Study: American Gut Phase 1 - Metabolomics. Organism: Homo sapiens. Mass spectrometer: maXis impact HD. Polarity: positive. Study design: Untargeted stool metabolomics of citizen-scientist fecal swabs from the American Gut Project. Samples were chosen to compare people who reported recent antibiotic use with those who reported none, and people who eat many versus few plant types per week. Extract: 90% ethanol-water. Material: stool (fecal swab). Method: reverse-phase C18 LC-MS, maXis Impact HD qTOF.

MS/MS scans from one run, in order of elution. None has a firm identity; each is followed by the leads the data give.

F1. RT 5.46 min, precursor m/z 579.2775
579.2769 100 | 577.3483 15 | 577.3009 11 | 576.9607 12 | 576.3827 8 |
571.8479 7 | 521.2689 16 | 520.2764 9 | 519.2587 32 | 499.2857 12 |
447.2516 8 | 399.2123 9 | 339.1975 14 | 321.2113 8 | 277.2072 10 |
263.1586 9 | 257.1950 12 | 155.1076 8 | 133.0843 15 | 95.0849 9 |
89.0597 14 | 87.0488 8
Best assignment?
Ion formula probably C28H44NaO11+.

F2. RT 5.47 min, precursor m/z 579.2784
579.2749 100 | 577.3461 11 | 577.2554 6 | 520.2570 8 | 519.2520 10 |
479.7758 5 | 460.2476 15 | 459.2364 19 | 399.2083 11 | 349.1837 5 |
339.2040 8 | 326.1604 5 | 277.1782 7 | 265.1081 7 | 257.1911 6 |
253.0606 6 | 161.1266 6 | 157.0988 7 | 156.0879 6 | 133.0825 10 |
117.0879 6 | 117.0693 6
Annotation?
Ion formula probably C28H44NaO11+. This scan alone may not settle the call.

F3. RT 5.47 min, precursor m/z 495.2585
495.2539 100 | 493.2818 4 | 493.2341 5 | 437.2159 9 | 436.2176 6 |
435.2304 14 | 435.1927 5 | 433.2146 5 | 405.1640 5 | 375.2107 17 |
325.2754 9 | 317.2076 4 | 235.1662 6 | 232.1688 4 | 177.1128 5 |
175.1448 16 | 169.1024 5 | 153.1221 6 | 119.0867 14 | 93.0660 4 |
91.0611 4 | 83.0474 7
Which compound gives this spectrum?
Ion formula probably C24H40NaO9+. This scan alone may not settle the call.

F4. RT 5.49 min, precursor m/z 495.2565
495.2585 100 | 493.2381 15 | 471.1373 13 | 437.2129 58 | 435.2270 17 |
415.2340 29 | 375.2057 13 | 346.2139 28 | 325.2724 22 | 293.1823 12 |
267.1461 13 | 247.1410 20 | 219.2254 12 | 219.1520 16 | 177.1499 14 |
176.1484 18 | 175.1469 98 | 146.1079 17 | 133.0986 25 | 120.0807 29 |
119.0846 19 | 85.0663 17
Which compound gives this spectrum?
Fragments with one fitting formula: 120.0807 C8H10N+, 119.0846 C9H11+.

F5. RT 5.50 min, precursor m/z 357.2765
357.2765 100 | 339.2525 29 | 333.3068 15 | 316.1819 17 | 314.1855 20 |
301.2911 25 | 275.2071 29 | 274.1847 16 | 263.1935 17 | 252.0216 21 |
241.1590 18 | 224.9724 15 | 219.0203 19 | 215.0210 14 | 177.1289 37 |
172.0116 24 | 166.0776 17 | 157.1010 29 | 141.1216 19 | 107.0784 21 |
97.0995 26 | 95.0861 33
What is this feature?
Composition C24H37O2+; not identified further. This scan alone may not settle the call.

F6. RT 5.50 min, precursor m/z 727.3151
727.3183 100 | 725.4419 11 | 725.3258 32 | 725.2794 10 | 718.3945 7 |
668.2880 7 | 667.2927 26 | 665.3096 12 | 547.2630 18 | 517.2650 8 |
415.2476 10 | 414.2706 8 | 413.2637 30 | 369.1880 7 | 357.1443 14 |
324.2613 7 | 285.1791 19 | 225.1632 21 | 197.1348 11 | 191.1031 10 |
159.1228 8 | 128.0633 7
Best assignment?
Precursor loses C2H4O2 to 667.2927. Fragments with one fitting formula: 159.1228 C6H15N4O+.

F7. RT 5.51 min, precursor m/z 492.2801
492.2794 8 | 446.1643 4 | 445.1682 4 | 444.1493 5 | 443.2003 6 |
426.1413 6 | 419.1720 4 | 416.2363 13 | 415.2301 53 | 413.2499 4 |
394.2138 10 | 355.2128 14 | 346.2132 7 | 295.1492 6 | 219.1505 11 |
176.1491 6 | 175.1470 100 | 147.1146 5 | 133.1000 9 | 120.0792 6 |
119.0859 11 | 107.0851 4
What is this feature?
Likely formula C23H38O10 ([M+NH4]+, ion C23H42NO10+). This scan alone may not settle the call. Confidence 0.87.
Fragment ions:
m/z 107.0851 C8H11+
m/z 133.1000 C10H13+
m/z 175.1470 C13H19+
m/z 355.2128 C22H29NO3+•
m/z 415.2301 C21H35O8+
m/z 492.2794 C23H42NO10+ precursor

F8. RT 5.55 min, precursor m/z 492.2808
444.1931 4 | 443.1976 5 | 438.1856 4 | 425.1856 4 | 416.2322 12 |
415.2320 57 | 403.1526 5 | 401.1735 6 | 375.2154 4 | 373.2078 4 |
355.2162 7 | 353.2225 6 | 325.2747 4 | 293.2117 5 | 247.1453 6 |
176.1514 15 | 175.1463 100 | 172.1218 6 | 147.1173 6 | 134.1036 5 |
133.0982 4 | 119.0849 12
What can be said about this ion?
Likely formula C23H38O10 ([M+NH4]+, ion C23H42NO10+). Class: Carboxylic acids and derivatives. Confidence 0.81.
Possible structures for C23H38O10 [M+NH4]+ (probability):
(4,6,7,9-tetraacetyloxy-5-propyldecan-2-yl) acetate, CCCC(C(CC(C)OC(C)=O)OC(C)=O)C(OC(C)=O)C(CC(C)OC(C)=O)OC(C)=O, p=0.09
CCCC(CC(CC(CC(CC(C)OC(C)=O)OC(C)=O)OC(C)=O)OC(C)=O)OC(C)=O (in silico), p=0.05
something else, p=0.86
Fragment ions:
m/z 119.0849 C9H11+
m/z 175.1463 C13H19+
m/z 247.1453 C19H19+
m/z 375.2154 C22H31O5+
m/z 415.2320 C21H35O8+

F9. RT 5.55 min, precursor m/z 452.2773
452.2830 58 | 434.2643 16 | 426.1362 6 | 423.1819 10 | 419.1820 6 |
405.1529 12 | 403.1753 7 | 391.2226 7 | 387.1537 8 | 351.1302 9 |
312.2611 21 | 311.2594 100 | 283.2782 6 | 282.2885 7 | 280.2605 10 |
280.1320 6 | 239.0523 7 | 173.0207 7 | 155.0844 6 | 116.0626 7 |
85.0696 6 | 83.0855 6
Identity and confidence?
Precursor loses H2O to 434.2643. Fragments with one fitting formula: 155.0844 C12H11+, 83.0855 C6H11+.

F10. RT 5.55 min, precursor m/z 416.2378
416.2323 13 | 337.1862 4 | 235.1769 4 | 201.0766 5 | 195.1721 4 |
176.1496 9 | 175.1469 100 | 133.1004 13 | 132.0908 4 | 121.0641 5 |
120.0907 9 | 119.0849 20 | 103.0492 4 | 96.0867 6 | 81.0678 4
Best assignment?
Ion formula probably C23H34N3O2S+. Confidence 0.61.
Fragment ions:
m/z 119.0849 C9H11+
m/z 121.0641 C8H9O+
m/z 133.1004 C10H13+
m/z 175.1469 C13H19+
m/z 416.2323 C23H34N3O2S+ precursor

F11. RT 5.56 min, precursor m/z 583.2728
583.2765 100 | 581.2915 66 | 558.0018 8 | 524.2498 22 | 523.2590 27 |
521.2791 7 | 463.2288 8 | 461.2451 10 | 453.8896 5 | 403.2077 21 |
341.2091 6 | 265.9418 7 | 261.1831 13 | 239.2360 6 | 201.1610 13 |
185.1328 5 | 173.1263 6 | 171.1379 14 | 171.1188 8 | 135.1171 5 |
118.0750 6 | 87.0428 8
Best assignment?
Precursor loses C6H12O6 to 403.2077. Fragments with one fitting formula: 171.1379 C10H19O2+, 87.0428 C4H7O2+.

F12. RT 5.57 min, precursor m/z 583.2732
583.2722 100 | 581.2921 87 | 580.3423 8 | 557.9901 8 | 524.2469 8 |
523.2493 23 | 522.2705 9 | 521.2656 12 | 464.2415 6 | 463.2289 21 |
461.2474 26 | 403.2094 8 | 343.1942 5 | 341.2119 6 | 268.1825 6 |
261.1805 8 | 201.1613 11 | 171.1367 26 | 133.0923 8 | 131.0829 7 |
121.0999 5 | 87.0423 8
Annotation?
Ion formula probably C27H44NaO12+. This scan alone may not settle the call.

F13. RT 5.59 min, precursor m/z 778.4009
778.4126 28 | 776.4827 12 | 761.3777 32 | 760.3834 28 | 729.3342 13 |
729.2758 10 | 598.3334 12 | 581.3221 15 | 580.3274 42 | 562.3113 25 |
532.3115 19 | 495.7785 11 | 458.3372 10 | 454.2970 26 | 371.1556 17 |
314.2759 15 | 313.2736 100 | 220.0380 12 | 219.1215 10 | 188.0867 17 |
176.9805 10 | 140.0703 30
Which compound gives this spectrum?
Ion formula probably C40H60NO14+. Confidence 0.55.
Fragment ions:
m/z 140.0703 C7H10NO2+
m/z 219.1215 C10H19O5+
m/z 313.2736 C19H37O3+
m/z 371.1556 C17H25NO8+•
m/z 454.2970 C21H44NO9+
m/z 458.3372 C32H44NO+
m/z 532.3115 C26H46NO10+
m/z 562.3113 C31H46O9+•
m/z 580.3274 C27H50NO12+
m/z 581.3221 C38H45O5+
m/z 598.3334 C34H48NO8+
m/z 760.3834 C40H58NO13+

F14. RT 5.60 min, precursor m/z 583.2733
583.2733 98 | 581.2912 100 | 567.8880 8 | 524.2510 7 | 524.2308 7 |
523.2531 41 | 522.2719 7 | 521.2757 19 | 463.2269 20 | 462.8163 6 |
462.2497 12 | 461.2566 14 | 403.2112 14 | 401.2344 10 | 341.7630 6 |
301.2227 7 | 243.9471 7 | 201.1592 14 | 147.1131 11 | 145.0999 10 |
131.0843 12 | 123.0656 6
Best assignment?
Ion formula probably C27H44NaO12+. This scan alone may not settle the call.

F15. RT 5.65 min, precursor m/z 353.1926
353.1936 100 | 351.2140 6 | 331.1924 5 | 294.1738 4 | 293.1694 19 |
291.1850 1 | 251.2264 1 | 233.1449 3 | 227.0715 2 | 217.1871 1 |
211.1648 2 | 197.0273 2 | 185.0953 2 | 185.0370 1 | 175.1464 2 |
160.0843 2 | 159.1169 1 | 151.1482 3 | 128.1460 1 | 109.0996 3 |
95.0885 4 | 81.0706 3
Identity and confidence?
Ion formula probably C17H30NaO6+. Confidence 0.64.
Fragment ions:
m/z 109.0996 C8H13+
m/z 151.1482 C11H19+
m/z 159.1169 C12H15+
m/z 175.1464 C13H19+
m/z 185.0953 C13H13O+
m/z 211.1648 C11H24NaO2+
m/z 293.1694 C15H26NaO4+
m/z 353.1936 C17H30NaO6+ precursor

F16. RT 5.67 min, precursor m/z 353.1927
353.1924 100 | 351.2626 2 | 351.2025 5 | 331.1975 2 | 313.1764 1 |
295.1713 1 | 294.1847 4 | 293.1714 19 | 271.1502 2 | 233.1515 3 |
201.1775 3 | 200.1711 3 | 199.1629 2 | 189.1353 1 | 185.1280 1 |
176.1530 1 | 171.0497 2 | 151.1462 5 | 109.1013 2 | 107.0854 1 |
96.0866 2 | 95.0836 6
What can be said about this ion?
Ion formula probably C17H30NaO6+. Confidence 0.72.
Fragment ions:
m/z 107.0854 C8H11+
m/z 109.1013 C8H13+
m/z 233.1515 C15H21O2+
m/z 271.1502 C12H24NaO5+
m/z 293.1714 C15H26NaO4+
m/z 353.1924 C17H30NaO6+ precursor

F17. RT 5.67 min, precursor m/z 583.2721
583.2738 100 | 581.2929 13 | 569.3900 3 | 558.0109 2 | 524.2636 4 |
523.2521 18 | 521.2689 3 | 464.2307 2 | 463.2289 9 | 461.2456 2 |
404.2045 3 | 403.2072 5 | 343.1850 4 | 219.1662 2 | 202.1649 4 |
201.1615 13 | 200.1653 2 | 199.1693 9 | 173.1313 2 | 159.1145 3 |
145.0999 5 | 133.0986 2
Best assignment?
Precursor loses C6H12O6 to 403.2072. Fragments with one fitting formula: 173.1313 C13H17+, 145.0999 C11H13+.

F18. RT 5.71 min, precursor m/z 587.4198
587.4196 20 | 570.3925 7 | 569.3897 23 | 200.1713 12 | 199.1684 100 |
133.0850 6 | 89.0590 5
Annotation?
Ranked ion formulas (unconfirmed): C38H55N2O3+, score 0.20; C30H59N4O5S+, score 0.08.

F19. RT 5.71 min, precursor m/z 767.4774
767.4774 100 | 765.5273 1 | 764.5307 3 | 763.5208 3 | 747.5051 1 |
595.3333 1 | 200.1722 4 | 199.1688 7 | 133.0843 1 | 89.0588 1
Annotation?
[M+Na]+ of C36H72O15; best candidate, uncertain: CCCCCCCCCC(=O)OCCOCCOCCOCCOCCOCCOCCOCCOCCOCCOCCOCCOCCO.

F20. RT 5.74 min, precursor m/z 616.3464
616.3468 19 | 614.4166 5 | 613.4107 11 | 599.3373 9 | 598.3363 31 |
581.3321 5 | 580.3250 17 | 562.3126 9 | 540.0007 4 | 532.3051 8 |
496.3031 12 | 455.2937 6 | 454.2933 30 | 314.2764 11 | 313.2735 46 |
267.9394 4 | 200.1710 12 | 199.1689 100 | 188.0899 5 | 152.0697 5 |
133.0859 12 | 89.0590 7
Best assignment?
Ion formula probably C27H55NO12P+. Confidence 0.58.
Possible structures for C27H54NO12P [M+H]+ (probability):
CCCCCCCCCCCCCCCC(=O)OCC(O)COP(=O)(O)OCCNCC1(O)OCC(O)C(O)C1O, p=0.23
CCCCCCCCCCCCCCCC(=O)OC(CO)COP(=O)(O)OCCNCC1(O)OCC(O)C(O)C1O, p=0.06
something else, p=0.71
Fragment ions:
m/z 89.0590 C4H9O2+
m/z 133.0859 C6H13O3+
m/z 152.0697 C8H10NO2+
m/z 188.0899 C8H14NO4+
m/z 199.1689 C12H23O2+
m/z 313.2735 C19H37O3+
m/z 496.3031 C23H47NO8P+
m/z 562.3126 C27H49NO9P+
m/z 616.3468 C27H55NO12P+ precursor

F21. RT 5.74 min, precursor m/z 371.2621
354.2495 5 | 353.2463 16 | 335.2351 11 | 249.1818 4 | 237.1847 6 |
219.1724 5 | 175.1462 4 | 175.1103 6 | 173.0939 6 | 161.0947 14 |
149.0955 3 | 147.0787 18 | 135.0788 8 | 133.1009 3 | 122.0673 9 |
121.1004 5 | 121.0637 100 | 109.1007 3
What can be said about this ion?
Fragments with one fitting formula: 121.1004 C9H13+. Ranked ion formulas (unconfirmed): C21H39O3S+, score 0.17.

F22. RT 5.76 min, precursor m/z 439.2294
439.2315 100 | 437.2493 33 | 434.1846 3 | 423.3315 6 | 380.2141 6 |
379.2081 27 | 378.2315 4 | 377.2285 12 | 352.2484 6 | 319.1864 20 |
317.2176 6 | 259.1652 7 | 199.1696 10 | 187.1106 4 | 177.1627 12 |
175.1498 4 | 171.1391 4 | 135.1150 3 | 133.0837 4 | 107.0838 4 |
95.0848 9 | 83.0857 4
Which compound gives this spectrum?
Precursor loses C2H4O2 to 379.2081, C6H12O6 to 259.1652. Fragments with one fitting formula: 95.0848 C7H11+, 83.0857 C6H11+.
